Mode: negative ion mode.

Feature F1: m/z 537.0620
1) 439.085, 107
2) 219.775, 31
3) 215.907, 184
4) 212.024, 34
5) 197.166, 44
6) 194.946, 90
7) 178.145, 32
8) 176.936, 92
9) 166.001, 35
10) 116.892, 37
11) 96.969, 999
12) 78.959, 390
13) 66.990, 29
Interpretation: Reads as inorganic or metal-containing ion. Estimated probability 0.80.

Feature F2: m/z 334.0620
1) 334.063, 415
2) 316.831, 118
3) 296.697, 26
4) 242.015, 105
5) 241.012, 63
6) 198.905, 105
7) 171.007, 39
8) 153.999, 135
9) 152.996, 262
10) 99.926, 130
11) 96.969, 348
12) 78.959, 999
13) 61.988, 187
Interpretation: Ion formula C9H18O11P-; adduct and structure open. What was isolated is the M+1 isotope of that ion. Estimated probability 0.97.

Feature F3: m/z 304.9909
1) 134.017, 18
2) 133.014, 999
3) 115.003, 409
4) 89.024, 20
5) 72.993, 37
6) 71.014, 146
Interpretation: Candidate ion formulas, none certain: C6H10O12P- 0.57; C9H9N2O6S2- 0.10. Top candidate: [M-H]- of C6H11O12P. Assuming C6H10O12P-: peaks explained: 133.014 C4H5O5-, 115.003 C4H3O4-, 71.014 C3H3O2-. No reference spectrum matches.

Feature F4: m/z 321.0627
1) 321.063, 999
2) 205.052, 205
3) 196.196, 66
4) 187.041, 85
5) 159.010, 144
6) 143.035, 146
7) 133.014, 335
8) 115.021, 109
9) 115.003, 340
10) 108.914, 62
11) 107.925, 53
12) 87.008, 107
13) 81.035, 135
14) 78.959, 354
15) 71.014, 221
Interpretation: Mass differences fit C6H10O5 to 159.010. Low-mass fragments fit 143.035 C6H7O4-, 115.003 C4H3O4-, 87.008 C3H3O3-, 81.035 C5H5O-, 71.014 C3H3O2-. No formula scored well. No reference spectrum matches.

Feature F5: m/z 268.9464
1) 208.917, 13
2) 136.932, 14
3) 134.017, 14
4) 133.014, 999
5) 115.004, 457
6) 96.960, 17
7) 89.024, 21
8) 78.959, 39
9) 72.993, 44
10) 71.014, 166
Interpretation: No formula scored well. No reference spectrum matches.

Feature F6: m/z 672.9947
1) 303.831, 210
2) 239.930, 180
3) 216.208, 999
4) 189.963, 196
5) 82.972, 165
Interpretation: Reads as inorganic or metal-containing ion. Estimated probability 0.65.

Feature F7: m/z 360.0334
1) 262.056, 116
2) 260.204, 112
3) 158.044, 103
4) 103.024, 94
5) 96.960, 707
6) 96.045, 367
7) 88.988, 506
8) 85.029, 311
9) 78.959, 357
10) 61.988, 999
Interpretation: Mass differences fit H3PO4 to 262.056. Low-mass fragments fit 96.045 C5H6NO-, 85.029 C4H5O2-. No formula scored well. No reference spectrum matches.

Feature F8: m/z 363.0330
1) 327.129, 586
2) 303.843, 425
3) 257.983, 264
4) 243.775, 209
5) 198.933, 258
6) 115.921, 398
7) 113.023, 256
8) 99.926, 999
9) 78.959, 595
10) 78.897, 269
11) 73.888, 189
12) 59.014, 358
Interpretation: Reads as inorganic or metal-containing ion. Estimated probability 0.65.

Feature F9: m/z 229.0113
1) 156.894, 34
2) 154.915, 116
3) 138.980, 79 C2H4O5P- (loss of C3H6O3)
4) 113.036, 34
5) 96.969, 999 H2O4P-
6) 78.959, 895 O3P-
Interpretation: [M-H]- of C5H11O8P; best candidate, uncertain: Ribose-5-phosphate, O=CC(O)C(O)C(O)COP(=O)(O)O. Estimated probability 0.59.
Ranked candidates for C5H11O8P [M-H]-: Ribose-5-phosphate, O=CC(O)C(O)C(O)COP(=O)(O)O 0.59; Ribose 5-phosphate, O=P(O)(O)OCC1OC(O)C(O)C1O 0.08; none of these 0.33

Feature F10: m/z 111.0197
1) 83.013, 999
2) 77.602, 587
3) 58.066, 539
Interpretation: Ion formula C4H3N2O2-; adduct and structure open. Possibly formed in the source. Much of the strong signal is not assigned to this ion.

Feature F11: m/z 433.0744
1) 217.881, 105
2) 203.021, 108
3) 143.816, 103
4) 126.968, 100
5) 111.009, 243 C5H3O3-
6) 99.926, 373
7) 96.970, 999 H2O4P-
8) 85.030, 102 C4H5O2-
9) 78.959, 703 O3P-
Interpretation: Ion formula probably C13H22O14P-. Estimated probability 0.51.

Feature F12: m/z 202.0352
1) 184.061, 39
2) 184.025, 192 C7H6NO5- (loss of H2O)
3) 166.833, 305
4) 164.836, 999
5) 158.045, 27
6) 156.030, 643 C6H6NO4- (loss of CH2O2)
7) 141.019, 103 C6H5O4- (loss of CH3NO2)
8) 140.035, 130 C6H6NO3- (loss of CH2O3)
9) 129.019, 47 C5H5O4- (loss of C2H3NO2)
10) 112.040, 102 C5H6NO2- (loss of C2H2O4)
11) 110.024, 82 C5H4NO2- (loss of C2H4O4)
12) 100.040, 76 C4H6NO2-
13) 99.008, 35
14) 98.024, 69 C4H4NO2-
15) 97.029, 347 C5H5O2-
16) 96.045, 217 C5H6NO-
17) 95.013, 47 C5H3O2-
18) 87.045, 67 C4H7O2-
19) 87.009, 44 C3H3O3-
20) 86.061, 30
21) 85.030, 93 C4H5O2-
22) 84.009, 34
23) 82.030, 87 C4H4NO-
24) 79.019, 51 C5H3O-
25) 74.025, 357 C2H4NO2-
26) 72.993, 46 C2HO3-
27) 71.014, 193 C3H3O2-
28) 69.035, 281 C4H5O-
Interpretation: Ion formula C7H8NO6-; adduct and structure open. Estimated probability 0.99.

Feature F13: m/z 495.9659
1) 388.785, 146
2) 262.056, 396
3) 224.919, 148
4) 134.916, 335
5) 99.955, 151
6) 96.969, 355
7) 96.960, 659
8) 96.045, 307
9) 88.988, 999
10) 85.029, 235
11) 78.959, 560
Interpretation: Low-mass fragments fit 96.045 C5H6NO-, 85.029 C4H5O2-. No formula scored well. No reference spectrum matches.

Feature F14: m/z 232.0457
1) 214.036, 645 C8H8NO6- (loss of H2O)
2) 186.040, 762 C7H8NO5- (loss of CH2O2)
3) 170.045, 208 C7H8NO4- (loss of CH2O3)
4) 142.051, 227 C6H8NO3- (loss of C2H2O4)
5) 140.035, 415 C6H6NO3- (loss of C2H4O4)
6) 126.056, 159 C6H8NO2-
7) 124.040, 227 C6H6NO2-
8) 114.055, 87 C5H8NO2-
9) 104.035, 352 C3H6NO3-
10) 99.009, 118 C4H3O3-
11) 98.061, 94 C5H8NO-
12) 98.025, 173 C4H4NO2-
13) 96.970, 778
14) 96.045, 999 C5H6NO-
15) 84.009, 216 C3H2NO2-
16) 82.030, 269 C4H4NO-
17) 78.959, 733
18) 74.025, 267 C2H4NO2-
19) 71.050, 104 C4H7O-
20) 59.014, 210 C2H3O2-
Interpretation: Ion formula probably C8H10NO7-. Estimated probability 0.83.

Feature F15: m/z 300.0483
1) 300.049, 215 C8H15NO9P- (precursor)
2) 282.929, 27
3) 264.919, 22
4) 236.778, 12
5) 199.001, 19
6) 165.040, 20
7) 154.915, 49
8) 130.018, 12
9) 96.969, 197 H2O4P-
10) 78.959, 999 O3P-
11) 57.002, 15
Interpretation: [M-H]- of C8H16NO9P; best candidate, uncertain: N-Acetyl-D-Glucosamine 6-Phosphate, CC(=O)NC1C(O)OC(COP(=O)(O)O)C(O)C1O. Class: Organooxygen compounds. Estimated probability 0.60.
Ranked candidates for C8H16NO9P [M-H]-: N-Acetyl-D-Glucosamine 6-Phosphate, CC(=O)NC1C(O)OC(COP(=O)(O)O)C(O)C1O 0.60; CC(=O)NC(C=O)C(O)C(O)C(O)COP(=O)(O)O 0.07; none of these 0.33
